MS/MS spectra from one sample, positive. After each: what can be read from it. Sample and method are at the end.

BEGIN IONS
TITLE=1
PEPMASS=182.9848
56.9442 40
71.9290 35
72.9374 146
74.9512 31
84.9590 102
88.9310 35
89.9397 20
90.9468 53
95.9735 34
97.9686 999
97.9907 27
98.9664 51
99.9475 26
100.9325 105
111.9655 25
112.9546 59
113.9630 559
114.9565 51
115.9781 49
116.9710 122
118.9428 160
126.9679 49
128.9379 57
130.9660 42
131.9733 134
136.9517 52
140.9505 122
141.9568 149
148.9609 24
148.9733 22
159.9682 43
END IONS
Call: Reads as inorganic or metal-containing ion. Observed at 13.4 min.

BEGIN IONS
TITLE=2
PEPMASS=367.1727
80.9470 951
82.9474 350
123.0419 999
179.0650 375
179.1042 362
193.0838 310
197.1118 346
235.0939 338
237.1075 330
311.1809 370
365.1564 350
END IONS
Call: Ion formula probably C17H28NaO7+. The call may need more than this one scan. Observed at 13.1 min.

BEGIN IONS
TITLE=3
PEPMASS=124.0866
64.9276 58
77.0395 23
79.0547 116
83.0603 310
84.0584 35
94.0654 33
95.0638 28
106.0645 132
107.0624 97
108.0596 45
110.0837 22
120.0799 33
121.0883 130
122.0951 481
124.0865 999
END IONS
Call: Ion formula C6H10N3+; adduct and structure open. Observed at 13.2 min.

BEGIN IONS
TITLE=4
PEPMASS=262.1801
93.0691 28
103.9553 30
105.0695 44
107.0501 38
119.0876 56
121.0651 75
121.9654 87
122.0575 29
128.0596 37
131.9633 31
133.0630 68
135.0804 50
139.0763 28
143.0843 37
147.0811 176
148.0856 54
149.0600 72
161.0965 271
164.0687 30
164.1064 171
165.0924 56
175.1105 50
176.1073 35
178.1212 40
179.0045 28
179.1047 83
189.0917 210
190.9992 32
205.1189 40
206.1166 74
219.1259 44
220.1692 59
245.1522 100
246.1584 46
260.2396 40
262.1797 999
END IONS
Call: Ion formula C16H24NO2+; adduct and structure open. This scan alone may not settle the call. Observed at 13.1 min.

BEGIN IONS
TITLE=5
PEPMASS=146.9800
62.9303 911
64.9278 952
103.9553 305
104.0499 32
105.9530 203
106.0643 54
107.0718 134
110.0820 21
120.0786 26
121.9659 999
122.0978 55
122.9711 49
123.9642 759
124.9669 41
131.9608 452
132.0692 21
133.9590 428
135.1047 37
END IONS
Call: Reads as inorganic or metal-containing ion. Observed at 13.1 min.

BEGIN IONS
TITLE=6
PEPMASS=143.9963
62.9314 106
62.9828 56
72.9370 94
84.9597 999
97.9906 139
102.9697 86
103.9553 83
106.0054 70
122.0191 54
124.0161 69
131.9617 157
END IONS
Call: Reads as inorganic or metal-containing ion. Observed at 13.3 min.

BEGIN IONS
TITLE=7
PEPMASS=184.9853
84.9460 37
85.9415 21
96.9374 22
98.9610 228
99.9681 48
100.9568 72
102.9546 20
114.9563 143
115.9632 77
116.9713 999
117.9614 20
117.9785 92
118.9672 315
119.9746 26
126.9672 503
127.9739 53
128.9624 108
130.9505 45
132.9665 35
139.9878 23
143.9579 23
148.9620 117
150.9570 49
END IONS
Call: Reads as inorganic or metal-containing ion. Observed at 13.2 min.

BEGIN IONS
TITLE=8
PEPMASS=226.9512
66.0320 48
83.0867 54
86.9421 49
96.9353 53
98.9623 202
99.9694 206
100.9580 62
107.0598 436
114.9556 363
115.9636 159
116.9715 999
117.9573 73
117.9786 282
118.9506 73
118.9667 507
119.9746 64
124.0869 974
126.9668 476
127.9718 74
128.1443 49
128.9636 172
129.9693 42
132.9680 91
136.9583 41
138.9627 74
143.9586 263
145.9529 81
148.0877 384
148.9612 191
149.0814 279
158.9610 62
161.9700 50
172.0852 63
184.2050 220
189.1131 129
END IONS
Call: Reads as inorganic or metal-containing ion. Observed at 13.2 min.

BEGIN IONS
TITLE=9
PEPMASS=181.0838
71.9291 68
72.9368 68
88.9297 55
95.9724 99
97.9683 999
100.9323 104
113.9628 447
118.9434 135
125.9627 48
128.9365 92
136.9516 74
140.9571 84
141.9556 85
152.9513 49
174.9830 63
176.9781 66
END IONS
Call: Reads as inorganic or metal-containing ion. Observed at 13.7 min.

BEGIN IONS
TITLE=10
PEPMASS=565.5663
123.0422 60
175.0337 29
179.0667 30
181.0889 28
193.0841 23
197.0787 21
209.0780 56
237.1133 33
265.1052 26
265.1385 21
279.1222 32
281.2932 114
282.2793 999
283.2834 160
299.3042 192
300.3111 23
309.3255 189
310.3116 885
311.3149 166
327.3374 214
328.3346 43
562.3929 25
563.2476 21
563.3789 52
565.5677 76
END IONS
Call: Ion formula probably C36H73N2O2+. The call may need more than this one scan. Observed at 12.9 min.
Fragment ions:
565.5677: precursor
327.3374: C20H43N2O+
309.3255: C20H41N2+
299.3042: C18H39N2O+
282.2793: C18H36NO+
281.2932: C18H37N2+
Candidates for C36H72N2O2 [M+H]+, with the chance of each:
N-[2-(hexadecanoylamino)ethyl]octadecanamide, CCCCCCCCCCCCCCCCCC(=O)NCCNC(=O)CCCCCCCCCCCCCCC: 0.11
CCCCCCCCCCCCCCCC(=O)NCCN(CC)C(=O)CCCCCCCCCCCCCCC (in silico): 0.05
other: 0.84

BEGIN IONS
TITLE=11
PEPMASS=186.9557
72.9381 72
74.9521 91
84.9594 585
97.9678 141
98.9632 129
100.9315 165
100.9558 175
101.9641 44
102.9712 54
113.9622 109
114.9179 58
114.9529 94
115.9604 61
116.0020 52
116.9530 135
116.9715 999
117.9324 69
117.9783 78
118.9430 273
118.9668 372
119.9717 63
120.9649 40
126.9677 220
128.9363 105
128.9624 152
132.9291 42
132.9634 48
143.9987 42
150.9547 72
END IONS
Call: Reads as inorganic or metal-containing ion. Observed at 13.4 min.

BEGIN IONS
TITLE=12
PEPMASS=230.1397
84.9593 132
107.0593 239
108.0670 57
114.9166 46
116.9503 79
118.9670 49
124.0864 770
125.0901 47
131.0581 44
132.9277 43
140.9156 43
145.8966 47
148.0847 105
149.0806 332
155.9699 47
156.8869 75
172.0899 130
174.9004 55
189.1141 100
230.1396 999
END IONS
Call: Ion formula probably C12H16N5+. This scan alone may not settle the call. Observed at 13.3 min.
Fragment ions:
230.1396: precursor
124.0864: C6H10N3+ (loss of C6H6N2)
107.0593: C6H7N2+ (loss of C6H9N3)

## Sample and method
Organism or sample type: Homo sapiens
MS platform: maXis
Preparation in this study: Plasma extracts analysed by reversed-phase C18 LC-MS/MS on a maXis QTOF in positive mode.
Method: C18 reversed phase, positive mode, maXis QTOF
Material: blood plasma
Project: ONR - Human-Plasma - QTOF
Accession: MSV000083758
